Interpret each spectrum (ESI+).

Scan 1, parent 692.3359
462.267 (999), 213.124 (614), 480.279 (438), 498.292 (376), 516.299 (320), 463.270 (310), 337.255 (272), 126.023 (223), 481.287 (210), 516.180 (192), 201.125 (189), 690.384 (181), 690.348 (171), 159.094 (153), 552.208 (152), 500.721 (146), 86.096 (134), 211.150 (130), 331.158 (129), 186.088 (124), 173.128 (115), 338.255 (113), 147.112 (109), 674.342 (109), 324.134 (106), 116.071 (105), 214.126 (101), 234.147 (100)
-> Fragments with one fitting formula: 147.112 C6H15N2O2+, 116.071 C5H10NO2+, 86.096 C5H12N+. No confident formula. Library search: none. Eluted at 4.1 min.

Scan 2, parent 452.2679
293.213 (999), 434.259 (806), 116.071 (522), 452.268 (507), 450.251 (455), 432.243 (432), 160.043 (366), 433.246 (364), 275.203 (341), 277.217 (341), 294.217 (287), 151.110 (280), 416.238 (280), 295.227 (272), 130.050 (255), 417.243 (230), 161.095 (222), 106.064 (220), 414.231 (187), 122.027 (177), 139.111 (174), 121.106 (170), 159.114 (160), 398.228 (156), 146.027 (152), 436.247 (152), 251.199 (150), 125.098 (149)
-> Neutral losses: H2O to 434.259. Fragments with one fitting formula: 130.050 C5H8NO3+, 116.071 C5H10NO2+. No confident formula. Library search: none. Eluted at 4.1 min.

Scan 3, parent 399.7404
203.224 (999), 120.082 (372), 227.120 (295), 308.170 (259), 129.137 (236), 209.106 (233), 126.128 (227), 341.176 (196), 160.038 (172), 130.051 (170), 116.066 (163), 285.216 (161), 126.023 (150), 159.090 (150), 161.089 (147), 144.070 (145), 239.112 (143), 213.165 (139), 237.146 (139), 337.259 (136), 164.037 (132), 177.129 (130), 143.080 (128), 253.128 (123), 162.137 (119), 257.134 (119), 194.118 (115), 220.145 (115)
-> Fragments with one fitting formula: 126.128 C8H16N+. No confident formula. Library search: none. Eluted at 4.1 min.

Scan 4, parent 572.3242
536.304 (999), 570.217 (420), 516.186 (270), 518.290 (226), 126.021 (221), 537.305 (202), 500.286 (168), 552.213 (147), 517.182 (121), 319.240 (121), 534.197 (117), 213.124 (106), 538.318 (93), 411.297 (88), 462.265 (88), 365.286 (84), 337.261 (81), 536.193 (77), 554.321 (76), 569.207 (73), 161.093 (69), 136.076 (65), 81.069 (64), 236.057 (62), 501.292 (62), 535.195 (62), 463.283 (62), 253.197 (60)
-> Neutral losses: 2 H2O to 536.304. Assigned ions: 536.304 C29H46NO6S+, 500.286 C29H42NO4S+, 411.297 C20H43O8+, 136.076 C8H10NO+, 126.021 C2H8NO3S+, 81.069 C6H9+. Tentative composition C29H50NO8S+. Eluted at 4.2 min.

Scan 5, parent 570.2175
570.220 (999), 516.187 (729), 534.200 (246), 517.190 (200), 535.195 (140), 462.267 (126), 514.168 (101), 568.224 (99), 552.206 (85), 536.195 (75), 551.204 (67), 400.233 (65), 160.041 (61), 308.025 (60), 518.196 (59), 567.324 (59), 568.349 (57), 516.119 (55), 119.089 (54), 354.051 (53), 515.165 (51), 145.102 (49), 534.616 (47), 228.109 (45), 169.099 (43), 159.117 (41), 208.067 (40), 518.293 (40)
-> Neutral losses: H2O to 552.206, 3 H2O to 516.187. Fragments with one fitting formula: 159.117 C12H15+, 145.102 C11H13+. No confident formula. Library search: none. Eluted at 4.3 min.

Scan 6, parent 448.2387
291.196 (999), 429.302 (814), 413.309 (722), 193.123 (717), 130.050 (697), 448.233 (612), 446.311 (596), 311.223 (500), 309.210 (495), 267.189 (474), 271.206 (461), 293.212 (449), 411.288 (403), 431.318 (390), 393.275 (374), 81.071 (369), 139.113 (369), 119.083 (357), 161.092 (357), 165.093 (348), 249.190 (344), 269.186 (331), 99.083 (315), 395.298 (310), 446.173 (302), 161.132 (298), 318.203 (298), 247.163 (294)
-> Fragments with one fitting formula: 161.132 C12H17+, 161.092 C6H13N2O3+, 139.113 C9H15O+, 130.050 C5H8NO3+. No confident formula. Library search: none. Eluted at 4.5 min.

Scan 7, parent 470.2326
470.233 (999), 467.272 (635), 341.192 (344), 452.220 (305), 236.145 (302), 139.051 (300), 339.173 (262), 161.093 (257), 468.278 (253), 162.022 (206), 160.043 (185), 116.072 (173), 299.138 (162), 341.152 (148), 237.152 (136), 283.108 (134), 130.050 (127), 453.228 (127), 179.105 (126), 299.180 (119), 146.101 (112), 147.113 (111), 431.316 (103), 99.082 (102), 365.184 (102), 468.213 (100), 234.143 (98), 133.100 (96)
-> Neutral losses: C5H7NO3 to 341.192. Fragments with one fitting formula: 130.050 C5H8NO3+, 116.072 C5H10NO2+. No confident formula. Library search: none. Eluted at 4.6 min.

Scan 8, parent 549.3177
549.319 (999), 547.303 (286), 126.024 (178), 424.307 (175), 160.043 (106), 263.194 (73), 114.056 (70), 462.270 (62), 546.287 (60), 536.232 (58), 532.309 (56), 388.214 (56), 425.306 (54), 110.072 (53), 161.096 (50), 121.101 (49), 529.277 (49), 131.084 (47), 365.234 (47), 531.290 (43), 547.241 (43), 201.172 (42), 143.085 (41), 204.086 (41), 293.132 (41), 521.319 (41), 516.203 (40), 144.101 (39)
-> Fragments with one fitting formula: 114.056 C5H8NO2+. No confident formula. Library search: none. Eluted at 4.8 min.

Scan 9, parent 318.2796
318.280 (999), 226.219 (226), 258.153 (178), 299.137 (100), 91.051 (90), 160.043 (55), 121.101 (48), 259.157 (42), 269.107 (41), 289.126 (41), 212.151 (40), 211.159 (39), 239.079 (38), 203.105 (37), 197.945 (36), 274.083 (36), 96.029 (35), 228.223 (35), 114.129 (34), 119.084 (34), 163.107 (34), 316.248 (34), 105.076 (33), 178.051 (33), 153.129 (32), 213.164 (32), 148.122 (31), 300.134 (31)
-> The ion is C21H36NO+. Eluted at 5.0 min.

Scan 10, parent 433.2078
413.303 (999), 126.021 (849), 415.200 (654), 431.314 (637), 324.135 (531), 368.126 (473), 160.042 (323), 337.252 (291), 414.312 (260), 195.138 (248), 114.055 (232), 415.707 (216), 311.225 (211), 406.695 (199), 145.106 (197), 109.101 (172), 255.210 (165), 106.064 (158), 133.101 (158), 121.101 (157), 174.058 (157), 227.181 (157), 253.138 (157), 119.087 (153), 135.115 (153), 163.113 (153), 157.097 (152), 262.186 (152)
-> Neutral losses: C12H20O10 to 109.101. Fragments with one fitting formula: 163.113 C11H15O+, 121.101 C9H13+, 114.055 C5H8NO2+, 109.101 C8H13+. No confident formula. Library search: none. Eluted at 5.2 min.

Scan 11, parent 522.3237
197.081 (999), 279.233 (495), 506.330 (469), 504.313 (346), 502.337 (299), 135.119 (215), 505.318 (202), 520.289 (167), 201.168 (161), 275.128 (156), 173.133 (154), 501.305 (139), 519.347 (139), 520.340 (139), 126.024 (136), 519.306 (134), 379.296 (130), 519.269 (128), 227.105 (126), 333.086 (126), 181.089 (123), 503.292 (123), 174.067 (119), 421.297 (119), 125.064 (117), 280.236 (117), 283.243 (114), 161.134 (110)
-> Neutral losses: H2O to 504.313. Tentative composition C29H48NO5S+. This ion alone may not settle the call. Eluted at 6.0 min.

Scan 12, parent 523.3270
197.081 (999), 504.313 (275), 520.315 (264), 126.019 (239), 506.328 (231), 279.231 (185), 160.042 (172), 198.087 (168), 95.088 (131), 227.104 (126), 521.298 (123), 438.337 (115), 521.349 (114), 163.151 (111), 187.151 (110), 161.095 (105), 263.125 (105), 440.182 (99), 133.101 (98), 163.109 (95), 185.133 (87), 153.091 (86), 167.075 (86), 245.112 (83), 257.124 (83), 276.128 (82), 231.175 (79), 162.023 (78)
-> Assigned ions: 279.231 C18H31O2+, 197.081 C10H13O4+, 185.133 C14H17+, 133.101 C10H13+. Tentative composition C29H47O8+. Eluted at 6.1 min.

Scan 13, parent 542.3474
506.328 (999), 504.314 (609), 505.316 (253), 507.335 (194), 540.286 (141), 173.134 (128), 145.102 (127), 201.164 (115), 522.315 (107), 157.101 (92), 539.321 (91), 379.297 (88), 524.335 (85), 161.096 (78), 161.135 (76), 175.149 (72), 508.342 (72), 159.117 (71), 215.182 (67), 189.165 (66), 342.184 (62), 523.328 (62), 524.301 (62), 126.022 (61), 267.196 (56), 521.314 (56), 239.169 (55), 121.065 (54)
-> Neutral losses: 2 H2O to 506.328. Peaks explained: 506.328 C32H44NO4+, 201.164 C15H21+, 173.134 C13H17+, 145.102 C11H13+. Tentative composition C32H48NO6+. Eluted at 6.1 min.

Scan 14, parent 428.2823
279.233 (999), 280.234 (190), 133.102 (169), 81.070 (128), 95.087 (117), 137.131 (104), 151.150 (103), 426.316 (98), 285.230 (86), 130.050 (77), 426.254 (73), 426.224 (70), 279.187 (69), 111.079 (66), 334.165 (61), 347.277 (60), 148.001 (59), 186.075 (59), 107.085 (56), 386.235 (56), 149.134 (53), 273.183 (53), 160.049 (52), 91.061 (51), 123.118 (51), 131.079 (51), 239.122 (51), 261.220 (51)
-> Fragments with one fitting formula: 149.134 C11H17+, 133.102 C10H13+, 130.050 C5H8NO3+, 107.085 C8H11+, 81.070 C6H9+. No confident formula. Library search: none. Eluted at 6.3 min.

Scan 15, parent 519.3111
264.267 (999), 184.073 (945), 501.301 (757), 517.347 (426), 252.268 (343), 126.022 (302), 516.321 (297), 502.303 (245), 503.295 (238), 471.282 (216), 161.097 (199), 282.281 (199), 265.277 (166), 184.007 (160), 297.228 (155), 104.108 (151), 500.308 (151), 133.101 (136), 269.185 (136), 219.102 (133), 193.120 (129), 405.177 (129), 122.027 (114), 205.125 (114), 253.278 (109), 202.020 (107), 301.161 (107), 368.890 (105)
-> Neutral losses: H2O to 501.301. Fragments with one fitting formula: 133.101 C10H13+, 104.108 C5H14NO+. No confident formula. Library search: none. Eluted at 6.7 min.

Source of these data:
Species: Mus musculus
Acquired on: maXis
Preparation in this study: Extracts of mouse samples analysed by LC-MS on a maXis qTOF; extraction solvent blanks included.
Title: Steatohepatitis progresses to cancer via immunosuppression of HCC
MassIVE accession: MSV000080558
